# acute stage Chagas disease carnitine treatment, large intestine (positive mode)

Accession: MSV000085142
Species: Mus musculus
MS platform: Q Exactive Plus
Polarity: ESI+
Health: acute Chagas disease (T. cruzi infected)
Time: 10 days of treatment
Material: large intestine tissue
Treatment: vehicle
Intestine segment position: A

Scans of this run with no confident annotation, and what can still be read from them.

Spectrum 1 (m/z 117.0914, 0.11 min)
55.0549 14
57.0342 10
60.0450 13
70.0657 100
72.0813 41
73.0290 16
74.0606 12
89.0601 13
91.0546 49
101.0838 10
Neutral losses: C2H4 to 89.0601. Fragments with one fitting formula: 89.0601 C4H9O2+, 74.0606 C3H8NO+, 73.0290 C3H5O2+, 72.0813 C4H10N+, 70.0657 C4H8N+, 60.0450 C2H6NO+, 57.0342 C3H5O+, 55.0549 C4H7+.

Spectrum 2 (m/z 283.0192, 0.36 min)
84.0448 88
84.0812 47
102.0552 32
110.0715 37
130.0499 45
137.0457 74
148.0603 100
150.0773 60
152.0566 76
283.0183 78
No confident match or formula.

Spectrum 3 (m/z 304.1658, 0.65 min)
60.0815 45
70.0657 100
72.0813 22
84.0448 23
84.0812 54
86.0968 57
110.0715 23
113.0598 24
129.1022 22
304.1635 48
Ion formula probably C16H22N3O3+.
Assigned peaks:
- m/z 60.0815 C3H10N+
- m/z 70.0657 C4H8N+
- m/z 72.0813 C4H10N+
- m/z 84.0448 C4H6NO+
- m/z 84.0812 C5H10N+
- m/z 86.0968 C5H12N+
- m/z 110.0715 C5H8N3+
- m/z 113.0598 C6H9O2+
- m/z 129.1022 C6H13N2O+
- m/z 304.1635 C16H22N3O3+ precursor

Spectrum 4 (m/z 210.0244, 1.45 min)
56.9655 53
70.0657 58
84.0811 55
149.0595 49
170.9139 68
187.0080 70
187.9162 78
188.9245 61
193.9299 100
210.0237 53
No annotation.

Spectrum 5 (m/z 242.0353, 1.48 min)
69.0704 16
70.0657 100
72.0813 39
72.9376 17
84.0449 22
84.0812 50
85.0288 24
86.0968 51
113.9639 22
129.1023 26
Fragments with one fitting formula: 84.0812 C5H10N+, 84.0449 C4H6NO+, 72.0813 C4H10N+, 70.0657 C4H8N+.

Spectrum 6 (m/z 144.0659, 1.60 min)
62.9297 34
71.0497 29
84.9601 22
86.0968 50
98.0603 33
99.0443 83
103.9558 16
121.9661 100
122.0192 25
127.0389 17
Ion formula C6H10NO3+; adduct and structure open. Much of the strong signal is not assigned to this ion.

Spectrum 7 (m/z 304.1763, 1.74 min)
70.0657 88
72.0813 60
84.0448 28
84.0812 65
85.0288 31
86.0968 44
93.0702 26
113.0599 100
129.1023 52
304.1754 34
Ion formula C14H26NO6+; adduct and structure open. A better scan would help confirm this.
Assigned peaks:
- m/z 85.0288 C4H5O2+
- m/z 93.0702 C7H9+
- m/z 113.0599 C6H9O2+
- m/z 304.1754 C14H26NO6+ precursor

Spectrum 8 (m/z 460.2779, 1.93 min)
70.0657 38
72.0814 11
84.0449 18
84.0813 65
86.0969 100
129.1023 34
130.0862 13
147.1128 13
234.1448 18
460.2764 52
Fragments with one fitting formula: 147.1128 C6H15N2O2+, 86.0969 C5H12N+, 84.0813 C5H10N+, 84.0449 C4H6NO+, 72.0814 C4H10N+, 70.0657 C4H8N+. Candidate ion formulas, none certain: C20H38N5O7+ (score 0.10, explains 94%).

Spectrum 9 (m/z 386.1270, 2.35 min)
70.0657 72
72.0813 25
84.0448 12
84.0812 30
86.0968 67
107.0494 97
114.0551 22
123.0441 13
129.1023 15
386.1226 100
Fragments with one fitting formula: 114.0551 C5H8NO2+, 86.0968 C5H12N+, 84.0812 C5H10N+, 84.0448 C4H6NO+, 72.0813 C4H10N+, 70.0657 C4H8N+.

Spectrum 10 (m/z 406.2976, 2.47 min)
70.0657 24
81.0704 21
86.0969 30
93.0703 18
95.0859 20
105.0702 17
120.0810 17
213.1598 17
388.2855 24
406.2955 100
Ion formula probably C24H40NO4+. A better scan would help confirm this.
Assigned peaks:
- m/z 70.0657 C4H8N+
- m/z 81.0704 C6H9+
- m/z 86.0969 C5H12N+
- m/z 93.0703 C7H9+
- m/z 95.0859 C7H11+
- m/z 105.0702 C8H9+
- m/z 120.0810 C8H10N+
- m/z 388.2855 C24H38NO3+ (loss of H2O)
- m/z 406.2955 C24H40NO4+ precursor

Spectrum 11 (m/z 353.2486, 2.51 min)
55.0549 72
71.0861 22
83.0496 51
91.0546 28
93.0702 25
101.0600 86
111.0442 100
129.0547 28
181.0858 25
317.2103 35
Ion formula probably C24H33O2+.
Assigned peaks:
- m/z 55.0549 C4H7+
- m/z 71.0861 C5H11+
- m/z 83.0496 C5H7O+
- m/z 91.0546 C7H7+
- m/z 93.0702 C7H9+
- m/z 101.0600 C5H9O2+
- m/z 111.0442 C6H7O2+

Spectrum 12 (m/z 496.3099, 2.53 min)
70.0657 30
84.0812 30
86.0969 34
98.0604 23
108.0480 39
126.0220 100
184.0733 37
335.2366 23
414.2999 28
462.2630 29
Candidate ion formulas, none certain: C27H46NO5S+ (score 0.83, explains 90%). Under C27H46NO5S+: fragment formulas: 414.2999 C26H40NO3+, 335.2366 C24H31O+, 126.0220 C2H8NO3S+, 108.0480 C3H10NOS+, 98.0604 C5H8NO+, 86.0969 C5H12N+, 84.0812 C5H10N+, 70.0657 C4H8N+.

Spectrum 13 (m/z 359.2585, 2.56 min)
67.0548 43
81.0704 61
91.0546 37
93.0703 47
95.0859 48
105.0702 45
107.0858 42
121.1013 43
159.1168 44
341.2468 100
Fragments with one fitting formula: 159.1168 C12H15+, 121.1013 C9H13+, 107.0858 C8H11+, 105.0702 C8H9+, 95.0859 C7H11+, 93.0703 C7H9+, 91.0546 C7H7+, 81.0704 C6H9+, 67.0548 C5H7+.

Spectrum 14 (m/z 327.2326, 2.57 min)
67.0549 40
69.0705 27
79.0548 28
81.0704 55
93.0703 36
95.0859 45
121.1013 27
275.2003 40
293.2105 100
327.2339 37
Fragments with one fitting formula: 121.1013 C9H13+, 95.0859 C7H11+, 93.0703 C7H9+, 81.0704 C6H9+, 79.0548 C6H7+, 69.0705 C5H9+, 67.0549 C5H7+.

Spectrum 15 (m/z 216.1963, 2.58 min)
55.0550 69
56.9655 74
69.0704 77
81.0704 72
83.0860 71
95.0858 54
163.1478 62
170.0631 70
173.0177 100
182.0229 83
Ion formula probably C12H26NO2+.
Assigned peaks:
- m/z 55.0550 C4H7+
- m/z 69.0704 C5H9+
- m/z 81.0704 C6H9+
- m/z 83.0860 C6H11+
- m/z 95.0858 C7H11+
- m/z 163.1478 C12H19+ (loss of 2 H2O + NH3)

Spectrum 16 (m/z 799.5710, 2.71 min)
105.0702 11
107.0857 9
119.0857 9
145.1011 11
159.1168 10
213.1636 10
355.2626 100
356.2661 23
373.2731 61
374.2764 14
Ion formula probably C48H79O9+. This ion alone may not settle the call.
Assigned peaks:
- m/z 105.0702 C8H9+
- m/z 107.0857 C8H11+
- m/z 119.0857 C9H11+
- m/z 145.1011 C11H13+
- m/z 159.1168 C12H15+
- m/z 213.1636 C16H21+
- m/z 355.2626 C24H35O2+
- m/z 373.2731 C24H37O3+

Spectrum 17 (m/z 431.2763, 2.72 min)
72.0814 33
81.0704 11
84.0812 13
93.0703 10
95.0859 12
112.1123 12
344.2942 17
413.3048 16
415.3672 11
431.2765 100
Fragments with one fitting formula: 112.1123 C7H14N+, 95.0859 C7H11+, 93.0703 C7H9+, 84.0812 C5H10N+, 81.0704 C6H9+, 72.0814 C4H10N+.

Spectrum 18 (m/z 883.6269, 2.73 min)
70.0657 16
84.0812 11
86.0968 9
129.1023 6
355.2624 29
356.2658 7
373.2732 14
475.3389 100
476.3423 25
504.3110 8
Fragments with one fitting formula: 86.0968 C5H12N+, 84.0812 C5H10N+, 70.0657 C4H8N+.

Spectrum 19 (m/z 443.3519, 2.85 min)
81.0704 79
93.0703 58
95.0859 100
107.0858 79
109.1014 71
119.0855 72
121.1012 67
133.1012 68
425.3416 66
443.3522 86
Neutral losses: H2O to 425.3416. Fragments with one fitting formula: 133.1012 C10H13+, 121.1012 C9H13+, 119.0855 C9H11+, 109.1014 C8H13+, 107.0858 C8H11+, 95.0859 C7H11+, 93.0703 C7H9+, 81.0704 C6H9+.

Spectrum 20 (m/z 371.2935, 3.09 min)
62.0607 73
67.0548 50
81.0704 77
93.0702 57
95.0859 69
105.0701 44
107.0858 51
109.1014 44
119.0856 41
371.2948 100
Fragments with one fitting formula: 119.0856 C9H11+, 109.1014 C8H13+, 107.0858 C8H11+, 105.0701 C8H9+, 95.0859 C7H11+, 93.0702 C7H9+, 81.0704 C6H9+, 67.0548 C5H7+, 62.0607 C2H8NO+.

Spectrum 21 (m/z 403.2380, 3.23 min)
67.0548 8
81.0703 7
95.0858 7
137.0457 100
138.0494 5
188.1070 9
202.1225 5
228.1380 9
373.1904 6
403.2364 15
Fragments with one fitting formula: 95.0858 C7H11+, 81.0703 C6H9+, 67.0548 C5H7+.

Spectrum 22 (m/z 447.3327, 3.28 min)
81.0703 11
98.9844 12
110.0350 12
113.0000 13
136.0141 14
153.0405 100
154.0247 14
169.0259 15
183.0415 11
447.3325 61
Fragments with one fitting formula: 110.0350 C4H4N3O+, 81.0703 C6H9+.

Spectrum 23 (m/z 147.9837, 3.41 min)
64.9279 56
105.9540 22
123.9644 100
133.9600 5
Reads as inorganic or metal-containing ion.

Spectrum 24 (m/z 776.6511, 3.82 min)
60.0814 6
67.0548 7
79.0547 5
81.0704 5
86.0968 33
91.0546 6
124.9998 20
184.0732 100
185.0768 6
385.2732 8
Probably PC O-36:0, C44H90NO7P, as [M+H]+.
Assigned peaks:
- m/z 60.0814 C3H10N+
- m/z 67.0548 C5H7+
- m/z 79.0547 C6H7+
- m/z 81.0704 C6H9+
- m/z 86.0968 C5H12N+
- m/z 91.0546 C7H7+
- m/z 124.9998 C2H6O4P+
- m/z 184.0732 C5H15NO4P+

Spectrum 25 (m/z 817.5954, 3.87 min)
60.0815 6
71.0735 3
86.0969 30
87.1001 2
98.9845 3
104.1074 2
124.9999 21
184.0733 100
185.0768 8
Ion formula probably C48H83NO7P+. Class: Glycerophospholipids. The selected precursor is its M+1 isotope peak.

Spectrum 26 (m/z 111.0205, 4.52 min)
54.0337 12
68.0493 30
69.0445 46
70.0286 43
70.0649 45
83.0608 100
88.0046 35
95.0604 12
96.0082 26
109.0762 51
Fragments with one fitting formula: 96.0082 C4H2NO2+.

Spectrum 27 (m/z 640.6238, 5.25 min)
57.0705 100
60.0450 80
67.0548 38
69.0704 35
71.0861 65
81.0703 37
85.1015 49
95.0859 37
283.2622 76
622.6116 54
A weak lead: Cer 40:0;O3, C40H81NO4, [M+H]+.
Assigned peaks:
- m/z 57.0705 C4H9+
- m/z 60.0450 C2H6NO+
- m/z 67.0548 C5H7+
- m/z 69.0704 C5H9+
- m/z 71.0861 C5H11+
- m/z 81.0703 C6H9+
- m/z 85.1015 C6H13+
- m/z 95.0859 C7H11+
- m/z 283.2622 C18H35O2+
- m/z 622.6116 C40H80NO3+ (loss of H2O)

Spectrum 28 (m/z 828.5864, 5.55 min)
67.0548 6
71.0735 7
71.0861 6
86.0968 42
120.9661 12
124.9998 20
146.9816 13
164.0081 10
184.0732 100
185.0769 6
Fragments with one fitting formula: 86.0968 C5H12N+, 71.0861 C5H11+, 67.0548 C5H7+.

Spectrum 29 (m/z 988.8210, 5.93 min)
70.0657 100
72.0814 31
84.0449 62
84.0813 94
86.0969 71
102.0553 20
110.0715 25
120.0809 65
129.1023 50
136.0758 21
Fragments with one fitting formula: 120.0809 C8H10N+, 102.0553 C4H8NO2+, 86.0969 C5H12N+, 84.0813 C5H10N+, 84.0449 C4H6NO+, 72.0814 C4H10N+, 70.0657 C4H8N+.

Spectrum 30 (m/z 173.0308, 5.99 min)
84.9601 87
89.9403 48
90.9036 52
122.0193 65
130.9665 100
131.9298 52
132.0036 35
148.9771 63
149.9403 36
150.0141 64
Reads as inorganic or metal-containing ion.

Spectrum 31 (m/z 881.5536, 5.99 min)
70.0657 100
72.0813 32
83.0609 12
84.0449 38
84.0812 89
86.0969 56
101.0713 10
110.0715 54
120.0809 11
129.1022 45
Fragments with one fitting formula: 120.0809 C8H10N+, 101.0713 C4H9N2O+, 86.0969 C5H12N+, 84.0812 C5H10N+, 84.0449 C4H6NO+, 83.0609 C4H7N2+, 72.0813 C4H10N+, 70.0657 C4H8N+.

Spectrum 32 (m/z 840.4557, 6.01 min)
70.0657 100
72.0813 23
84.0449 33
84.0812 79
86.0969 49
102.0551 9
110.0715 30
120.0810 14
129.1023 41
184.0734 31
Fragments with one fitting formula: 120.0810 C8H10N+, 102.0551 C4H8NO2+, 86.0969 C5H12N+, 84.0812 C5H10N+, 84.0449 C4H6NO+, 72.0813 C4H10N+, 70.0657 C4H8N+.

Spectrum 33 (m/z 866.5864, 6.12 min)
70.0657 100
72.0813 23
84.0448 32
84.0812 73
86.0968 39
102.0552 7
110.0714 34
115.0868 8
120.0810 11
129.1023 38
Fragments with one fitting formula: 120.0810 C8H10N+, 115.0868 C5H11N2O+, 110.0714 C5H8N3+, 102.0552 C4H8NO2+, 86.0968 C5H12N+, 84.0812 C5H10N+, 84.0448 C4H6NO+, 72.0813 C4H10N+, 70.0657 C4H8N+.

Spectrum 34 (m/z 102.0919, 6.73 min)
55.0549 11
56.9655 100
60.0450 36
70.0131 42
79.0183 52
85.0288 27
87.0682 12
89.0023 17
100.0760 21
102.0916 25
Ion formula probably C5H12NO+. Much of the strong signal is not assigned to this ion.

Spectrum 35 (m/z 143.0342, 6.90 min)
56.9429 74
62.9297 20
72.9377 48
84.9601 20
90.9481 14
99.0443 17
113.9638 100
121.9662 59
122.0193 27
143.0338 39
Ion formula probably C6H7O4+. The call may need more than this one scan. Much of the strong signal is not assigned to this ion.

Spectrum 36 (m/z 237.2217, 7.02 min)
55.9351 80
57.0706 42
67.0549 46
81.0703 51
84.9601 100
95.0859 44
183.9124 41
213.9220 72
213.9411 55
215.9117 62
Likely formula C16H28O ([M+H]+, ion C16H29O+). Much of the strong signal is not assigned to this ion.
